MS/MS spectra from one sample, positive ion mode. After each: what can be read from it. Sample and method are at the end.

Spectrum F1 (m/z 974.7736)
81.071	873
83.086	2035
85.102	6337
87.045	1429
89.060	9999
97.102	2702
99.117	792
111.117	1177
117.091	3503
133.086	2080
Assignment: Low-mass fragments fit 133.086 C6H13O3+, 117.091 C6H13O2+, 111.117 C8H15+, 99.117 C7H15+, 97.102 C7H13+, 89.060 C4H9O2+, 87.045 C4H7O2+, 85.102 C6H13+, 83.086 C6H11+, 81.071 C6H9+. Commonly read as 133.086 (polyethylene glycol unit), 89.060 (polyethylene glycol unit), though other structures fit. Formula: undetermined. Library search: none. Retention 690 s.

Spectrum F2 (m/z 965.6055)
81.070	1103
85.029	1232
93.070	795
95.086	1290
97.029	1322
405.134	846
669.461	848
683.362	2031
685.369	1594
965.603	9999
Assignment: Low-mass fragments fit 97.029 C5H5O2+, 95.086 C7H11+, 93.070 C7H9+, 85.029 C4H5O2+, 81.070 C6H9+. Formula: undetermined. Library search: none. Retention 694 s.

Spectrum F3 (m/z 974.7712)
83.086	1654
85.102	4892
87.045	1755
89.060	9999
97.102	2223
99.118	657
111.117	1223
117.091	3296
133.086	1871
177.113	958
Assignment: Low-mass fragments fit 133.086 C6H13O3+, 117.091 C6H13O2+, 111.117 C8H15+, 99.118 C7H15+, 97.102 C7H13+, 89.060 C4H9O2+, 87.045 C4H7O2+, 85.102 C6H13+, 83.086 C6H11+. Commonly read as 133.086 (polyethylene glycol unit), 89.060 (polyethylene glycol unit), though other structures fit. Formula: undetermined. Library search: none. Retention 693 s.

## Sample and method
Source: Mus musculus
Mass spectrometer: Q Exactive
Study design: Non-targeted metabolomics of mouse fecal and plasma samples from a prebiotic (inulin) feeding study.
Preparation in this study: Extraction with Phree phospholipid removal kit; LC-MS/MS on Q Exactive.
Extract: Phree phospholipid removal kit
Treatment: inulin prebiotic
Project: Plasma and Fecal Samples
Keywords: metabolomics, plasma
